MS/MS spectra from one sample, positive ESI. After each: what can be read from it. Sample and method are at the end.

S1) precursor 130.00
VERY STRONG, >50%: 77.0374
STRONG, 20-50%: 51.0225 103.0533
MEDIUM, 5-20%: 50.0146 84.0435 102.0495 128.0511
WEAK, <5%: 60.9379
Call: Likely inorganic or metal-containing ion. A better scan would help confirm this. (p = 0.78). It comes off at 3.6 min.

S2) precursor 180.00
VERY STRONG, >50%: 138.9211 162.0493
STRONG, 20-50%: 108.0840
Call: Likely inorganic or metal-containing ion. A better scan would help confirm this. (p = 0.78). It comes off at 3.6 min.

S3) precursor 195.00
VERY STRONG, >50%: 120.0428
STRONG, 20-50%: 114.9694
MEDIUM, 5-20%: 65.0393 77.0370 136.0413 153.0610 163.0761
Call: Likely inorganic or metal-containing ion. A better scan would help confirm this. (p = 0.78). It comes off at 3.6 min.

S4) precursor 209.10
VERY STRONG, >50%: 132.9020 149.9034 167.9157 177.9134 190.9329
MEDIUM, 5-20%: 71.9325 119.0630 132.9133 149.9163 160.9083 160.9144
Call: Likely inorganic or metal-containing ion. (p = 0.80). It comes off at 3.6 min.

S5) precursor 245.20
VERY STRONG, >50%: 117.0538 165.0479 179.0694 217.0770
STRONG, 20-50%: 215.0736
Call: Likely inorganic or metal-containing ion. A better scan would help confirm this. (p = 0.78). It comes off at 3.6 min.

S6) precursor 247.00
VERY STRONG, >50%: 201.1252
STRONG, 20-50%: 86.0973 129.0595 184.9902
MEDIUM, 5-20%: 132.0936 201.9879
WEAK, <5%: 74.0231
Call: Likely inorganic or metal-containing ion. A better scan would help confirm this. (p = 0.78). It comes off at 3.6 min.

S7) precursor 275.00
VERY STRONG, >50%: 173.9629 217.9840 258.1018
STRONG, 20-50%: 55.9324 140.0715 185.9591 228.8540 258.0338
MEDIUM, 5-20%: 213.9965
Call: Likely inorganic or metal-containing ion. A better scan would help confirm this. (p = 0.78). It comes off at 3.6 min.

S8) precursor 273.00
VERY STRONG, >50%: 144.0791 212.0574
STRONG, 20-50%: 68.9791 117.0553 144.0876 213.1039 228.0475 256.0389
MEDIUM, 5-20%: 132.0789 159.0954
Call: Likely inorganic or metal-containing ion. A better scan would help confirm this. (p = 0.78). It comes off at 3.6 min.

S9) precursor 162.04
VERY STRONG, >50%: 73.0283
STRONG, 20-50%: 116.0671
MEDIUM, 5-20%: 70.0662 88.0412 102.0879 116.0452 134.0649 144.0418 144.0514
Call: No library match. Formula: undetermined. Small ions: 73.0283 C3H5O2+. It comes off at 3.6 min.

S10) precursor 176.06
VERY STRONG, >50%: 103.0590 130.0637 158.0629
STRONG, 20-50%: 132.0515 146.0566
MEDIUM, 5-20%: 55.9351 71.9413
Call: Likely inorganic or metal-containing ion. A better scan would help confirm this. (p = 0.78). It comes off at 3.6 min.

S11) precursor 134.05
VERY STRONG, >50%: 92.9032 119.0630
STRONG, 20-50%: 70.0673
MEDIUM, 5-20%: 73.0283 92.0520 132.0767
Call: Likely inorganic or metal-containing ion. A better scan would help confirm this. (p = 0.78). It comes off at 3.6 min.

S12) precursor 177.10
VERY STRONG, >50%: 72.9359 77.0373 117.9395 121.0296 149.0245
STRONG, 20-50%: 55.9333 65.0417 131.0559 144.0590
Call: Likely inorganic or metal-containing ion. A better scan would help confirm this. (p = 0.78). It comes off at 3.6 min.

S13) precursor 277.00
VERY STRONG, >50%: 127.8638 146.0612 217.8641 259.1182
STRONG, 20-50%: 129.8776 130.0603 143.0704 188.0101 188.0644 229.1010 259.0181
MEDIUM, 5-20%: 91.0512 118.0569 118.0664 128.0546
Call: Likely inorganic or metal-containing ion. A better scan would help confirm this. (p = 0.78). It comes off at 3.6 min.

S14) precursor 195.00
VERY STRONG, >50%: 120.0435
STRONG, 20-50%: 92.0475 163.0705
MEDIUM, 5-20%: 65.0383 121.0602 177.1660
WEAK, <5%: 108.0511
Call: Likely inorganic or metal-containing ion. A better scan would help confirm this. (p = 0.78). It comes off at 3.6 min.

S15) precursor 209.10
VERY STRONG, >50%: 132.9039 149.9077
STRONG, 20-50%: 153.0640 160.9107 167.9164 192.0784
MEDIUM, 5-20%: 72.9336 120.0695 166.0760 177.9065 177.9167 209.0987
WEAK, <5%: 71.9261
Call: Likely inorganic or metal-containing ion. (p = 0.80) The spectrum may be mixed. It comes off at 3.6 min.

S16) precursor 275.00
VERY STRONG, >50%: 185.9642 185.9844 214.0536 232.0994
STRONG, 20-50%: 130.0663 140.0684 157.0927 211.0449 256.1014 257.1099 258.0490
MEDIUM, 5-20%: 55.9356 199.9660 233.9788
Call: Likely inorganic or metal-containing ion. A better scan would help confirm this. (p = 0.78). It comes off at 3.6 min.

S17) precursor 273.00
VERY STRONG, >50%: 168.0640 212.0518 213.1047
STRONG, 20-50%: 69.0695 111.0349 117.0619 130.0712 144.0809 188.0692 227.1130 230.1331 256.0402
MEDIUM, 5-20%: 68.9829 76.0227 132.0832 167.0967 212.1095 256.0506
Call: Likely inorganic or metal-containing ion. A better scan would help confirm this. (p = 0.78). It comes off at 3.6 min.

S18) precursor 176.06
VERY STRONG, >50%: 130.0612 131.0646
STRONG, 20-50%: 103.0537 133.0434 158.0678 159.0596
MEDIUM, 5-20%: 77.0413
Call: Likely inorganic or metal-containing ion. A better scan would help confirm this. (p = 0.78). It comes off at 3.6 min.

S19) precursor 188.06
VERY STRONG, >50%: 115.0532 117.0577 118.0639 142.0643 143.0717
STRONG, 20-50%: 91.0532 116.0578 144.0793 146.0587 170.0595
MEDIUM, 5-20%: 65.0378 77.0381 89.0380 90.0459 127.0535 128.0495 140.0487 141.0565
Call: Likely inorganic or metal-containing ion. A better scan would help confirm this. (p = 0.78). It comes off at 3.6 min.

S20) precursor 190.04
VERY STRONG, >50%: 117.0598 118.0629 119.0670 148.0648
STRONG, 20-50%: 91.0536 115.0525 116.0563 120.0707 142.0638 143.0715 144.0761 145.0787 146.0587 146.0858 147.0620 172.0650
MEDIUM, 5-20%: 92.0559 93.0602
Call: Likely inorganic or metal-containing ion. A better scan would help confirm this. (p = 0.78) The spectrum may be mixed. It comes off at 3.6 min.

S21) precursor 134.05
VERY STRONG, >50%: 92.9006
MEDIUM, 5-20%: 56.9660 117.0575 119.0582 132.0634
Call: Likely inorganic or metal-containing ion. A better scan would help confirm this. (p = 0.78). It comes off at 3.6 min.

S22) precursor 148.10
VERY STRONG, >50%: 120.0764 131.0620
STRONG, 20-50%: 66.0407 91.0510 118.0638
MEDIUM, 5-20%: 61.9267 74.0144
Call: Likely inorganic or metal-containing ion. A better scan would help confirm this. (p = 0.78). It comes off at 3.6 min.

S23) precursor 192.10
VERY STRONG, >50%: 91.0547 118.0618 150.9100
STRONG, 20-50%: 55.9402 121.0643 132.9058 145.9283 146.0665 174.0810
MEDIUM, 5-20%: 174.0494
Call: Likely inorganic or metal-containing ion. A better scan would help confirm this. (p = 0.78). It comes off at 3.6 min.

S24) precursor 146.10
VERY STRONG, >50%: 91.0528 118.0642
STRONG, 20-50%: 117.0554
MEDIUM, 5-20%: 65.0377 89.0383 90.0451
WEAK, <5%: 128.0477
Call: Likely inorganic or metal-containing ion. A better scan would help confirm this. (p = 0.78). It comes off at 3.6 min.

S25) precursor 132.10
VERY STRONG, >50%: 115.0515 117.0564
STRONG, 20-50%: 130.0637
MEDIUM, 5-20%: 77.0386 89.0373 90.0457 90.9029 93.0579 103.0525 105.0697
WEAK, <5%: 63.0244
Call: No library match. Formula: undetermined. The spectrum may be mixed. It comes off at 3.6 min.

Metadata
Source: Mus musculus
MS platform: ABI Sciex 5600 TripleTOF
This injection: material: serum; treatment: none (chow diet); genotype: wild type; chromatography: Reversed phase; ACQUITY UPLC BEH C18 (100 x 2.1mm,1.7um)
Project: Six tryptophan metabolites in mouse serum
